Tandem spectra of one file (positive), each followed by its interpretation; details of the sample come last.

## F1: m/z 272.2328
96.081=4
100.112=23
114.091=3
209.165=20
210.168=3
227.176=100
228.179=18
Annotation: Mass differences fit C2H7N to 227.176. Ranked ion formulas (unconfirmed): C14H30N3O2+ (76% of fragment height). Top candidate: [M+H]+ of C14H29N3O2. Assuming C14H30N3O2+: assigned ions: 227.176 C12H23N2O2+, 209.165 C12H21N2O+, 100.112 C6H14N+, 96.081 C6H10N+. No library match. Eluted at 2.5 min.

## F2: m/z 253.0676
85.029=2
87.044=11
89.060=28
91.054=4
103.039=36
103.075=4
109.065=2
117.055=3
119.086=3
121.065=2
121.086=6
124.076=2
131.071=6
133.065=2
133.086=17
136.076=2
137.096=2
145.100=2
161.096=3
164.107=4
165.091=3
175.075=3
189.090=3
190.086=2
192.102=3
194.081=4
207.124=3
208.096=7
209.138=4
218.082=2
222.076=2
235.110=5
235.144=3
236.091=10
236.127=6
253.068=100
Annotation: Low-mass fragments fit 131.071 C6H11O3+, 117.055 C5H9O3+, 103.039 C4H7O3+, 91.054 C7H7+, 89.060 C4H9O2+, 87.044 C4H7O2+. Possible markers: 89.060 (polyethylene glycol unit). Ranked ion formulas (unconfirmed): C8H17N2O3S2+ (56% of fragment height). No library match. Eluted at 2.5 min.

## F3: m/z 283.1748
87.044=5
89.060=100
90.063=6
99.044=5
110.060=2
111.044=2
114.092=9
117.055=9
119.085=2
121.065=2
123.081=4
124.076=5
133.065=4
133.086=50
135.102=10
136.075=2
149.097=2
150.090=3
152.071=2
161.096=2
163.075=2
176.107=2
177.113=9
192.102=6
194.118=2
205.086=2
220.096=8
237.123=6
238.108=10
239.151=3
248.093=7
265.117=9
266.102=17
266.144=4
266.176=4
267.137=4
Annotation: Likely Hexaethylene glycol, OCCOCCOCCOCCOCCOCCO (C12H26O7, [M+H]+). Class: Organooxygen compounds. Eluted at 2.5 min.
Structure candidates for C12H26O7 [M+H]+, most likely first: 0.79 Hexaethylene glycol, OCCOCCOCCOCCOCCOCCO; 0.21 something else
Fragment ions: 87.044 C4H7O2+; 89.060 C4H9O2+ (*CCOCCO); 99.044 C5H7O2+; 117.055 C5H9O3+; 133.065 C9H9O+; 133.086 C6H13O3+ (*CCOCCOCCO); 135.102 C6H15O3+ (*CCOCCOCCO); 177.113 C8H17O4+ (*CCOCCOCCOCCO)

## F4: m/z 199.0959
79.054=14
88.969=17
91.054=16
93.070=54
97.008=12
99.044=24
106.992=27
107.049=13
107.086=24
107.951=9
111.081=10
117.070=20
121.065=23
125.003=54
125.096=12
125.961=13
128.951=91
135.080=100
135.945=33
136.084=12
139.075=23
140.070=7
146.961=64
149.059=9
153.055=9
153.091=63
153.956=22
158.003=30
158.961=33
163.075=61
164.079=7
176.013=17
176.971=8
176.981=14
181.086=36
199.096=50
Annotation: C10H15O4+; most likely C10H14O4 as [M+H]+. No structure assigned. Eluted at 2.5 min.
Fragment ions: 79.054 C6H7+; 91.054 C7H7+; 93.070 C7H9+; 99.044 C5H7O2+; 107.049 C7H7O+ (loss of C3H8O3); 107.086 C8H11+ (loss of C2H4O4); 111.081 C7H11O+ (loss of C3H4O3); 117.070 C9H9+ (loss of CH6O4); 121.065 C8H9O+ (loss of C2H6O3); 125.096 C8H13O+ (loss of C2H2O3); 135.080 C9H11O+ (loss of CH2O2 + H2O); 139.075 C8H11O2+ (loss of C2H4O2); 149.059 C9H9O2+ (loss of CH6O2); 153.055 C8H9O3+ (loss of C2H6O); 153.091 C9H13O2+ (loss of CH2O2); 163.075 C10H11O2+ (loss of 2 H2O); 181.086 C10H13O3+ (loss of H2O); 199.096 C10H15O4+ (precursor)

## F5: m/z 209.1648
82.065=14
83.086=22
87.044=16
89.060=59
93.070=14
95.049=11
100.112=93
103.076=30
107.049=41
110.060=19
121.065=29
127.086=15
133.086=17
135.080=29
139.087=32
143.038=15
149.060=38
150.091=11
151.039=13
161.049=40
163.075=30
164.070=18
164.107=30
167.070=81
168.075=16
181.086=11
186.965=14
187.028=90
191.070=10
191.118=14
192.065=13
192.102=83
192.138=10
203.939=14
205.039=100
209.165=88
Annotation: Best ion formula, uncertain: C12H21N2O+. Some main peaks are unassigned, so the spectrum may be mixed. Eluted at 2.6 min.

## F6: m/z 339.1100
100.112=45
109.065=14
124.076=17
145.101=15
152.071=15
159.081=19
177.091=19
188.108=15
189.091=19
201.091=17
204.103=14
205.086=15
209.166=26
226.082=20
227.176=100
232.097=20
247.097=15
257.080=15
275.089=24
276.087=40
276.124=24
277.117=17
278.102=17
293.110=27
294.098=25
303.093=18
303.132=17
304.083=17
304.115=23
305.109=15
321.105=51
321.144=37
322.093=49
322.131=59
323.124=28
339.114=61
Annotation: Low-mass fragments fit 152.071 C8H10NO2+, 145.101 C11H13+, 100.112 C6H14N+. Formula: undetermined. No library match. Eluted at 2.6 min.

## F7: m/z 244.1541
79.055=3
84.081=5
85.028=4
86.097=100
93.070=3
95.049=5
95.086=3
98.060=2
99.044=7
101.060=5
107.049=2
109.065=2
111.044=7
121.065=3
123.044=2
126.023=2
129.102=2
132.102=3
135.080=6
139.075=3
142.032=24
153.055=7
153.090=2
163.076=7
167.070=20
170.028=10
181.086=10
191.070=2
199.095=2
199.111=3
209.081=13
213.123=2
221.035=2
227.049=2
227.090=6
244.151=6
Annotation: Best ion formula, uncertain: C12H22NO4+. Class: Carboxylic acids and derivatives. Eluted at 2.6 min.
Fragment ions: 84.081 C5H10N+; 85.028 C4H5O2+; 86.097 C5H12N+; 95.049 C6H7O+; 99.044 C5H7O2+; 101.060 C5H9O2+; 111.044 C6H7O2+; 135.080 C9H11O+; 163.076 C10H11O2+ (loss of C2H11NO2); 167.070 C9H11O3+ (loss of C3H11NO); 181.086 C10H13O3+ (loss of C2H9NO)

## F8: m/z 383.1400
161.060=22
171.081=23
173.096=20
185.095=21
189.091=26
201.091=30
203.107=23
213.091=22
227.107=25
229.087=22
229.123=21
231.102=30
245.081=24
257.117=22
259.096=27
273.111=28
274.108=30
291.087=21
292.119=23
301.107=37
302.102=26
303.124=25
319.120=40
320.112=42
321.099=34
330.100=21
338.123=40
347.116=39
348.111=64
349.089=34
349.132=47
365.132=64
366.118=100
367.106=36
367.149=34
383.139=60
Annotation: Reads as metal adduct ion. Eluted at 2.6 min.

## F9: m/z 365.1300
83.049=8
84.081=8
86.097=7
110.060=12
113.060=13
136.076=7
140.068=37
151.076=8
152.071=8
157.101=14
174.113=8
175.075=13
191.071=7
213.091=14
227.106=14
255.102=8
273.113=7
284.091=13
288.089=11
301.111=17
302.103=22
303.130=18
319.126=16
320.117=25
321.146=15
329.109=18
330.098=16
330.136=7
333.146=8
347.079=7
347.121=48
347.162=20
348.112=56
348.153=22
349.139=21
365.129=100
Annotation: Mass differences fit H2O to 347.121, 2 H2O to 329.109, CH2O2 to 319.126. Low-mass fragments fit 157.101 C12H13+, 86.097 C5H12N+, 84.081 C5H10N+, 83.049 C5H7O+. Formula: undetermined. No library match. Eluted at 2.6 min.

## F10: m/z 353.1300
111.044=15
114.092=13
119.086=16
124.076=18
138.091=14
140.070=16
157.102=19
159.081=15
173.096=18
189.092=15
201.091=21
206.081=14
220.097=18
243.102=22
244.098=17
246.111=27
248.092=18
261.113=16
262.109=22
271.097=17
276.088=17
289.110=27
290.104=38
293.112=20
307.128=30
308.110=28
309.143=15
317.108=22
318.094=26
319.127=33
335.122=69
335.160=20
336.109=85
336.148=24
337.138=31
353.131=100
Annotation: Best ion formula, uncertain: C17H19F2N2O4+. A better scan would help confirm this. Eluted at 2.6 min.
Fragment ions: 114.092 C6H12NO+; 119.086 C9H11+; 124.076 C7H10NO+; 138.091 C8H12NO+; 140.070 C7H10NO2+; 173.096 C12H13O+; 201.091 C13H13O2+; 206.081 C11H12NO3+; 246.111 C14H16NO3+; 248.092 C13H14NO4+; 261.113 C15H17O4+ (loss of C2H2F2N2); 262.109 C14H16NO4+ (loss of C3H3F2N); 271.097 C16H15O4+ (loss of CH4F2N2); 289.110 C16H16FNO3+•; 308.110 C16H16F2NO3+ (loss of CH3NO); 318.094 C17H14F2NO3+ (loss of H2O + NH3); 335.122 C17H17F2N2O3+ (loss of H2O); 353.131 C17H19F2N2O4+ (precursor)

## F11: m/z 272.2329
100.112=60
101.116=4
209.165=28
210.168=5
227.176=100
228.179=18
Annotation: Mass differences fit C2H7N to 227.176. Ranked ion formulas (unconfirmed): C14H30N3O2+ (76% of fragment height). Top candidate: [M+H]+ of C14H29N3O2. Assuming C14H30N3O2+: assigned ions: 227.176 C12H23N2O2+, 209.165 C12H21N2O+, 100.112 C6H14N+. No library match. Eluted at 2.6 min.

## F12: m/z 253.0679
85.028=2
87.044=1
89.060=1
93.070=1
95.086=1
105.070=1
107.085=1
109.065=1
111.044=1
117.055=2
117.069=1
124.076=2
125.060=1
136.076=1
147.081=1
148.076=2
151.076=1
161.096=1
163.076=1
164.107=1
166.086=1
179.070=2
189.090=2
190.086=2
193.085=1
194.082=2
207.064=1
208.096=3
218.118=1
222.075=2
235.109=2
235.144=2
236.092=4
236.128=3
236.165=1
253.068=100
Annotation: Low-mass fragments fit 117.055 C5H9O3+, 95.086 C7H11+, 93.070 C7H9+, 89.060 C4H9O2+, 87.044 C4H7O2+, 85.028 C4H5O2+. Possible markers: 89.060 (polyethylene glycol unit). Formula: undetermined. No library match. Eluted at 2.6 min.

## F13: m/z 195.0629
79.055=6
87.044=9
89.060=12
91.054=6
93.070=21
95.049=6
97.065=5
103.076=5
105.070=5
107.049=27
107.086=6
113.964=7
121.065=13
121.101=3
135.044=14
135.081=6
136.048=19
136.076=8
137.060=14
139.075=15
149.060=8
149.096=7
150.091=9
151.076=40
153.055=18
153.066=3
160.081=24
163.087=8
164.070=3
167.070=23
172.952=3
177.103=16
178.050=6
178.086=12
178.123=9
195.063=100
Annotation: Best ion formula, uncertain: C8H12NaO4+. The call may need more than this one scan. Eluted at 2.6 min.

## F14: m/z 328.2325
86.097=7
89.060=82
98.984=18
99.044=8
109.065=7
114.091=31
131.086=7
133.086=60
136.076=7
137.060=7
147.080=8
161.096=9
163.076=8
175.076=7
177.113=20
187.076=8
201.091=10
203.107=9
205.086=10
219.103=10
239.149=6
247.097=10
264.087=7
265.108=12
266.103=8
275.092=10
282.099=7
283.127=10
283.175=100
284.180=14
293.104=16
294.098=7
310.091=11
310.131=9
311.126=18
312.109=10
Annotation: Best ion formula, uncertain: C14H34NO7+. Class: Organooxygen compounds. A better scan would help confirm this. Eluted at 2.6 min.
Fragment ions: 89.060 C4H9O2+; 99.044 C5H7O2+; 109.065 C7H9O+; 131.086 C10H11+; 133.086 C6H13O3+; 137.060 C8H9O2+; 147.080 C10H11O+; 161.096 C11H13O+; 163.076 C10H11O2+; 177.113 C8H17O4+; 239.149 C10H23O6+ (loss of C4H11NO); 283.175 C12H27O7+ (loss of C2H7N)

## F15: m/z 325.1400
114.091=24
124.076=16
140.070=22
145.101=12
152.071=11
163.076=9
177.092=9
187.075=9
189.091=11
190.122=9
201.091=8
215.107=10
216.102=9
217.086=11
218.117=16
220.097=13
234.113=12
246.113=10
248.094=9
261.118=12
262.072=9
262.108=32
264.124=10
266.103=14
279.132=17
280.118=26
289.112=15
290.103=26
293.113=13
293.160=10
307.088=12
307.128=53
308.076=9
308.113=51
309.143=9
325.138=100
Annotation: C15H21N2O6+; most likely C15H20N2O6 as [M+H]+. No structure assigned. Eluted at 2.6 min.
Fragment ions: 114.091 C6H12NO+; 124.076 C7H10NO+; 140.070 C7H10NO2+; 145.101 C11H13+; 152.071 C8H10NO2+; 163.076 C10H11O2+; 177.092 C11H13O2+; 187.075 C12H11O2+; 189.091 C12H13O2+; 190.122 C12H16NO+; 201.091 C13H13O2+; 215.107 C14H15O2+; 216.102 C13H14NO2+; 217.086 C13H13O3+; 218.117 C13H16NO2+; 220.097 C12H14NO3+; 234.113 C13H16NO3+ (loss of C2H5NO3); 246.113 C14H16NO3+ (loss of CH5NO3); 262.072 C13H12NO5+ (loss of C2H9NO); 262.108 C14H16NO4+ (loss of CH5NO2); 264.124 C14H18NO4+ (loss of CH3NO2); 266.103 C13H16NO5+ (loss of C2H5NO); 280.118 C14H18NO5+ (loss of CH3NO); 290.103 C15H16NO5+ (loss of H2O + NH3); 293.113 C14H17N2O5+ (loss of CH4O); 307.128 C15H19N2O5+ (loss of H2O); 308.113 C15H18NO6+ (loss of NH3); 325.138 C15H21N2O6+ (precursor)

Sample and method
Source given for the study: environmental samples
MS platform: Q Exactive
Preparation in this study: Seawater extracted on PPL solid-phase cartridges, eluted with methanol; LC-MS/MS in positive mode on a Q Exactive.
Material: seawater dissolved organic matter
Extract: PPL solid-phase extraction
Method: positive mode
Title: Marine DOM Hawaii K-Bay Survey
